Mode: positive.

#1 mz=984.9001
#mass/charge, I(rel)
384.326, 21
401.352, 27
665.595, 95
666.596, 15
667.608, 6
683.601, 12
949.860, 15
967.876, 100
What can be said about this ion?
Neutral losses: NH3 to 967.876, H2O + NH3 to 949.860. Retention time: 781 s.

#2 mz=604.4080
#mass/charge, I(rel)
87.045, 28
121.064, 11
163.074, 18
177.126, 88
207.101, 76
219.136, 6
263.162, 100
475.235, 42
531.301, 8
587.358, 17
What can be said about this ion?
Best ion formula, uncertain: C32H54N5O6+. The call may need more than this one scan. Retention time: 782 s.
Annotated peaks: 219.136 = C9H19N2O4+ | 207.101 = C12H15O3+ | 121.064 = C8H9O+ | 87.045 = C4H7O2+

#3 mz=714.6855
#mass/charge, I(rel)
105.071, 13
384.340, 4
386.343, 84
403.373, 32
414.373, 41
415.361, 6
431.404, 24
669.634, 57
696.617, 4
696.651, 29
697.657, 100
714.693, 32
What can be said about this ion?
Ion C46H88N3O2+, likely [M+NH4]+ of C46H84N2O2; structure open. Retention time: 782 s.
Chance of each structure for C46H84N2O2 [M+NH4]+: CCCCCCCCCCCCCCCCCCCC(=O)NCc1cccc(CNC(=O)CCCCCCCCCCCCCCCCC)c1 (in silico): 16% | other: 84%
Annotated peaks: 714.693 = precursor | 697.657 = C46H85N2O2+ | 669.634 = C44H81N2O2+ | 431.404 = C28H51N2O+ | 415.361 = C28H47O2+ | 414.373 = C28H48NO+ | 386.343 = C26H44NO+ | 384.340 = C25H42N3+ | 105.071 = C8H9+

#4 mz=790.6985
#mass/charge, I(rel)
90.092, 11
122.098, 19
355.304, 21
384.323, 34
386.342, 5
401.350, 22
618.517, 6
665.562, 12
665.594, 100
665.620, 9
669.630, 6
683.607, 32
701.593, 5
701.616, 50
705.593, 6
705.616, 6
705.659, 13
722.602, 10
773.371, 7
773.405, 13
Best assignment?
Fragments with one fitting formula: 122.098 C8H12N+, 90.092 C4H12NO+. Retention time: 783 s.

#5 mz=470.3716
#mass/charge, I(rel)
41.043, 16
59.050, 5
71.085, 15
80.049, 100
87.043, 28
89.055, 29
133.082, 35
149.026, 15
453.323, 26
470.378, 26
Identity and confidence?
Fragments with one fitting formula: 87.043 C4H7O2+, 71.085 C5H11+. Retention time: 785 s.

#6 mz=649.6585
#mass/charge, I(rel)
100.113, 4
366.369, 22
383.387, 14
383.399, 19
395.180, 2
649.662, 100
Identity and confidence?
Ion C42H85N2O2+, likely [M+H]+ of C42H84N2O2; structure open. Retention time: 786 s.
Chance of each structure for C42H84N2O2 [M+H]+: N-[6-(octadecanoylamino)hexyl]octadecanamide, CCCCCCCCCCCCCCCCCC(=O)NCCCCCCNC(=O)CCCCCCCCCCCCCCCCC: 44% | N-[(5R)-5-(octadecanoylamino)hexyl]octadecanamide, CCCCCCCCCCCCCCCCCC(=O)NCCCCC(C)NC(=O)CCCCCCCCCCCCCCCCC: 4% | other: 52%
Annotated peaks: 649.662 = precursor | 383.399 = C24H51N2O+ | 383.387 = C25H51O2+ | 100.113 = C6H14N+

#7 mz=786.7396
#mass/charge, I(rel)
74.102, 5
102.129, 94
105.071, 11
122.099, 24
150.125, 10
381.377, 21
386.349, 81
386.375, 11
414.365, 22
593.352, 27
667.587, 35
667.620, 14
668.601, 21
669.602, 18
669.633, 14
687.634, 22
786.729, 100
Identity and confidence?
Fragments with one fitting formula: 105.071 C8H9+, 102.129 C6H16N+. Retention time: 788 s.

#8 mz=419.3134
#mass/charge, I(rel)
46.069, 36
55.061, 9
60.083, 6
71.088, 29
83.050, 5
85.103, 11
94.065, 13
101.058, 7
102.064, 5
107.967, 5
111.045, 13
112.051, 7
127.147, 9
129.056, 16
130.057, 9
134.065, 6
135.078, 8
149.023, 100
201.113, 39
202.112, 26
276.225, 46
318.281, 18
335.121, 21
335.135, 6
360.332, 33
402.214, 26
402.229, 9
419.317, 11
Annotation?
Best ion formula, uncertain: C26H43O4+. Retention time: 788 s.

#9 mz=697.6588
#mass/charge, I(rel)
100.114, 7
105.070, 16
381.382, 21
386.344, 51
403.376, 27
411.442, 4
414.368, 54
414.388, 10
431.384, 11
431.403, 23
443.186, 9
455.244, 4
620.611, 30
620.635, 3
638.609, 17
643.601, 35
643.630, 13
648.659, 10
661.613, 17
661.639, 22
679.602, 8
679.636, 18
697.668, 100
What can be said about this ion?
Best ion formula, uncertain: C46H85N2O2+. This ion alone may not settle the call. Retention time: 791 s.
Annotated peaks: 697.668 = precursor | 661.639 = C46H81N2+ | 620.635 = C41H82NO2+ | 620.611 = C44H78N+ | 431.403 = C28H51N2O+ | 386.344 = C26H44NO+ | 381.382 = C24H49N2O+ | 105.070 = C8H9+ | 100.114 = C6H14N+

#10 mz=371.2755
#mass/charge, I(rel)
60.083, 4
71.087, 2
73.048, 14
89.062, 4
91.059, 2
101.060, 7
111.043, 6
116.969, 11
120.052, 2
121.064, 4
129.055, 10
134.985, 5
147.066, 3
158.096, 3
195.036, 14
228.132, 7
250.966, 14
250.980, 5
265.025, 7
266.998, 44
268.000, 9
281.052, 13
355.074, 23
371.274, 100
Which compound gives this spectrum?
Reads as siloxane background ion. A better scan would help confirm this. Retention time: 800 s.

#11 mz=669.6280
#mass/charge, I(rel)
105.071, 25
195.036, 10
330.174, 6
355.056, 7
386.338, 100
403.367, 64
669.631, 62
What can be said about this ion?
Best ion formula, uncertain: C44H81N2O2+. Retention time: 803 s.

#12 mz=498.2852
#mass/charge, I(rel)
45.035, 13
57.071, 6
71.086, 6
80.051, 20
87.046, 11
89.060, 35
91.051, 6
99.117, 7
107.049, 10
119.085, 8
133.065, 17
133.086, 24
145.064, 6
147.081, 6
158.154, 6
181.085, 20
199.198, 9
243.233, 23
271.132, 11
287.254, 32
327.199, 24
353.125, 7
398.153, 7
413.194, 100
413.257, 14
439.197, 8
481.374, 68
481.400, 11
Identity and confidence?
Fragments with one fitting formula: 99.117 C7H15+, 89.060 C4H9O2+, 87.046 C4H7O2+, 80.051 C5H6N+, 71.086 C5H11+, 57.071 C4H9+. Retention time: 804 s.

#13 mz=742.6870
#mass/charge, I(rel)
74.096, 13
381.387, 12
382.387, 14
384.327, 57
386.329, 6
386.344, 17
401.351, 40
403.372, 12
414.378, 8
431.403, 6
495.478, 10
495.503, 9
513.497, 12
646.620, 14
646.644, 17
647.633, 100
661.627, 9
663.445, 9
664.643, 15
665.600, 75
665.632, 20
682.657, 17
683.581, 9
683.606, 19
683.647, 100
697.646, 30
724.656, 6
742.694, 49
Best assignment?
Neutral losses: C6H6 to 664.643. Fragments with one fitting formula: 74.096 C4H12N+. Retention time: 804 s.

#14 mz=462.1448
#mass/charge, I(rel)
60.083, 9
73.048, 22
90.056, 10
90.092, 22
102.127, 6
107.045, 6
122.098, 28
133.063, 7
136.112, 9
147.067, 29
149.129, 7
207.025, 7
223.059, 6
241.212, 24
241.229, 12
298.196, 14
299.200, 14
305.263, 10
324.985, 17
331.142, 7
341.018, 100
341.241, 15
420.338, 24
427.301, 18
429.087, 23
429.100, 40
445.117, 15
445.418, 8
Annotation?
Reads as siloxane background ion. A better scan would help confirm this. Retention time: 809 s.

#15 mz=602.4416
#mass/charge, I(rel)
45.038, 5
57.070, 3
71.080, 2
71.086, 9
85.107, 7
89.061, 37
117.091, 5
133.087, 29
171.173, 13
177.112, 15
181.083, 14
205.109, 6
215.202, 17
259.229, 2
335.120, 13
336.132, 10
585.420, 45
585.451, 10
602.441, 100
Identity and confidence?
Fragments with one fitting formula: 89.061 C4H9O2+, 71.086 C5H11+, 57.070 C4H9+. Retention time: 810 s.

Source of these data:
Instrument: TripleTOF 5600
Run type: pooled QC
Method: positive mode, TripleTOF 5600
Title: Nitrogen deposition soil samples
MassIVE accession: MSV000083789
